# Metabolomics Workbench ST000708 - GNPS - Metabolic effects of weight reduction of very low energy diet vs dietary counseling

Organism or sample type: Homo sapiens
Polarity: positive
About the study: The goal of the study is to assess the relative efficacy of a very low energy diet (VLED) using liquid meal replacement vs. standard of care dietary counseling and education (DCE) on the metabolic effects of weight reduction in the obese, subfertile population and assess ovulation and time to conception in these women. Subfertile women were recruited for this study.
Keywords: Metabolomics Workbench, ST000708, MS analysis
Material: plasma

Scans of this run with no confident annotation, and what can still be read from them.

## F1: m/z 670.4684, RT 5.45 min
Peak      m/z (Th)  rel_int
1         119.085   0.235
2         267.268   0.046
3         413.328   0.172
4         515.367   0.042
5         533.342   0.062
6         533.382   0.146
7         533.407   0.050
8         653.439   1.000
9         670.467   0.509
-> C40H64NO7+; most likely C40H60O7 as [M+NH4]+. No structure assigned.
Chance of each structure for C40H60O7 [M+NH4]+: 30% CCCCCCCCCCCCCCCCCC(=O)OCC(O)C1OC(c2ccc(C)cc2)OC2COC(c3ccc(C)cc3)OC21; 3% CCCCCCCCCCCCCCCCCC(=O)OCC(O)C1OC(c2ccc(C)c(C)c2)OC2COC(c3ccccc3)OC21 (in silico); 3% CCCCCCCCCCCCCCCC(=O)OCC(O)C1OC(c2ccc(CC)cc2)OC2COC(c3ccc(CC)cc3)OC21 (in silico); 64% none of these
Peak assignments: 119.085 C9H11+; 267.268 C18H35O+; 533.382 C32H53O6+; 653.439 C40H61O7+ (loss of NH3); 670.467 C40H64NO7+ (precursor)

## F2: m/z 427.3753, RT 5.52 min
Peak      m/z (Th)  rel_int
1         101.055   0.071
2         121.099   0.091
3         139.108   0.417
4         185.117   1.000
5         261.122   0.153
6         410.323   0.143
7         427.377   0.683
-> C26H51O4+; most likely C26H50O4 as [M+H]+. No structure assigned. Class: Fatty Acyls. A better scan would help confirm this.
Chance of each structure for C26H50O4 [M+H]+: 6% bis (2ethylhexyl) sebacate, CCCCC(CC)COC(=O)CCCCCCCCC(=O)OCC(CC)CCCC; 5% Dioctyl sebacate, CCCCCCCCOC(=O)CCCCCCCCC(=O)OCCCCCCCC; 89% none of these
Peak assignments: 185.117 C10H17O3+; 427.377 C26H51O4+ (precursor)

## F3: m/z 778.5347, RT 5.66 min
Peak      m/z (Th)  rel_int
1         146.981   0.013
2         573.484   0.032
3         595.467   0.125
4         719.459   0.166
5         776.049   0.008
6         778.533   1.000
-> Best ion formula, uncertain: C42H78NNaO8P+.
Peak assignments: 146.981 C2H5NaO4P+; 719.459 C39H69NaO8P+ (loss of C3H9N); 778.533 C42H78NNaO8P+ (precursor)

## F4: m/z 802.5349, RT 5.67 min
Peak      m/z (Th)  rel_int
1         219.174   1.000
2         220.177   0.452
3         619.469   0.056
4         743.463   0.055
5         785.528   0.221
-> C44H78NNaO8P+; most likely C44H78NO8P as [M+Na]+. No structure assigned. Class: Glycerophospholipids.
Peak assignments: 219.174 C15H23O+; 743.463 C41H69NaO8P+ (loss of C3H9N); 785.528 C44H77NNaO7P+•

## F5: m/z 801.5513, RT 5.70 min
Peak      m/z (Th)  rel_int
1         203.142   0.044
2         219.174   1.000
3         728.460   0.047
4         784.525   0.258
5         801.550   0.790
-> [M+NH4]+ of C48H69N3O6; best candidate, uncertain: Irganox 3114, CC(C)(C)c1cc(Cn2c(=O)n(Cc3cc(C(C)(C)C)c(O)c(C(C)(C)C)c3)c(=O)n(Cc3cc(C(C)(C)C)c(O)c(C(C)(C)C)c3)c2=O)cc(C(C)(C)C)c1O.
Chance of each structure for C48H69N3O6 [M+NH4]+: 66% Irganox 3114, CC(C)(C)c1cc(Cn2c(=O)n(Cc3cc(C(C)(C)C)c(O)c(C(C)(C)C)c3)c(=O)n(Cc3cc(C(C)(C)C)c(O)c(C(C)(C)C)c3)c2=O)cc(C(C)(C)C)c1O; 34% none of these
Peak assignments: 203.142 C14H19O+; 219.174 C15H23O+; 728.460 C44H62N3O6+ (loss of C4H11N); 784.525 C48H70N3O6+ (loss of NH3); 801.550 C48H73N4O6+ (precursor)

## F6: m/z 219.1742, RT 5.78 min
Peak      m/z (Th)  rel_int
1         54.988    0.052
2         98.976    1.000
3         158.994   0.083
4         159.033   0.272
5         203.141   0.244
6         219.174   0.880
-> Ion formula C15H23O+; adduct and structure open. A better scan would help confirm this. Some main peaks are unassigned, so the spectrum may be mixed.

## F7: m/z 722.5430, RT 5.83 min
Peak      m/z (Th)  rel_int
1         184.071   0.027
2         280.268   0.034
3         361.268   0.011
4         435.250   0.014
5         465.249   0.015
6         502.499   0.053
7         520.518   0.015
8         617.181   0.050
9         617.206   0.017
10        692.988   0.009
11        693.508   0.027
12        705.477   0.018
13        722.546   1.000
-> Best ion formula, uncertain: C40H78NNaO6P+. Another ion of the same compound would help confirm this.

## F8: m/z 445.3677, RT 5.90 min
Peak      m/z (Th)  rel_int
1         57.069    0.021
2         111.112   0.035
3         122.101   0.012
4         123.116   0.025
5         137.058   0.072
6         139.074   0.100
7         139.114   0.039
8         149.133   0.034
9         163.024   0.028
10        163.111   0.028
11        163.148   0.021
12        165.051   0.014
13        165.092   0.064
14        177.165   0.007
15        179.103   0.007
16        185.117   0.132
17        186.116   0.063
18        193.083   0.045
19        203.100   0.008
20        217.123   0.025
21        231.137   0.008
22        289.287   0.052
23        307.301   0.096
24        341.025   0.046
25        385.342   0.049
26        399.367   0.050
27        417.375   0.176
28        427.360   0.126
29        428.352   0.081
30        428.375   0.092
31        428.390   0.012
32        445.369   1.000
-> C29H49O3+; most likely C29H48O3 as [M+H]+. No structure assigned.

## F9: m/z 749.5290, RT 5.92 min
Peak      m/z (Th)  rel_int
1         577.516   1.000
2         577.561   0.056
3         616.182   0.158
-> C40H78O10P+; most likely C40H77O10P as [M+H]+. No structure assigned. Class: Glycerophospholipids.
Peak assignments: 577.516 C37H69O4+

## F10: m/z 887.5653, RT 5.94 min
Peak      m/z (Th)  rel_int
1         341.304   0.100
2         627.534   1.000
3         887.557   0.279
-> A weak lead: PI 38:4, C47H83O13P, [M+H]+.
Peak assignments: 341.304 C21H41O3+; 627.534 C41H71O4+; 887.557 C47H84O13P+ (precursor)

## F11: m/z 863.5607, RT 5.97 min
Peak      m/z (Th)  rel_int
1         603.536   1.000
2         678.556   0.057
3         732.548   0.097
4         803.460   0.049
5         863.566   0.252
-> C45H84O13P+; most likely C45H83O13P as [M+H]+. No structure assigned. A better scan would help confirm this.
Peak assignments: 603.536 C39H71O4+; 863.566 C45H84O13P+ (precursor)

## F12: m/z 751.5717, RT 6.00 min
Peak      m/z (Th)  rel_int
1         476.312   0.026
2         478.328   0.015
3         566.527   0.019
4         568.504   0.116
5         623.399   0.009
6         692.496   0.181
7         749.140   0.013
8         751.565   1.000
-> Ranked ion formulas (unconfirmed): C41H81N2NaO6P+ (score 0.23, explains 86%).

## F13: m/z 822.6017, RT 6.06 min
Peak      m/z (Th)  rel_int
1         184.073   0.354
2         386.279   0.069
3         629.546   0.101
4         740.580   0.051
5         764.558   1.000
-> Best ion formula, uncertain: C47H85NO8P+.
Peak assignments: 184.073 C5H15NO4P+; 629.546 C41H73O4+; 764.558 C44H79NO7P+ (loss of C3H6O)

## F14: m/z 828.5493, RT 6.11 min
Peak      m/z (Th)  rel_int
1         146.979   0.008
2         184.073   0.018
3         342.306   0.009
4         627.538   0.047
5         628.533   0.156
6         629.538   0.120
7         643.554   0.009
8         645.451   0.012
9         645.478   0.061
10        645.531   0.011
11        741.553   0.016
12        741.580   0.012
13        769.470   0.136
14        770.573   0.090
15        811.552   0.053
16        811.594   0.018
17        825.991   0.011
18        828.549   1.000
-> C46H80NNaO8P+; most likely C46H80NO8P as [M+Na]+. No structure assigned.
Peak assignments: 811.552 C46H79NNaO7P+•; 828.549 C46H80NNaO8P+ (precursor)

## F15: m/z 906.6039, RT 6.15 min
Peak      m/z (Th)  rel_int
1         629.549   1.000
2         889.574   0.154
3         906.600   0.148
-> A weak lead: PI 38:3, C47H85O13P, [M+NH4]+.
Peak assignments: 629.549 C41H73O4+; 906.600 C47H89NO13P+ (precursor)
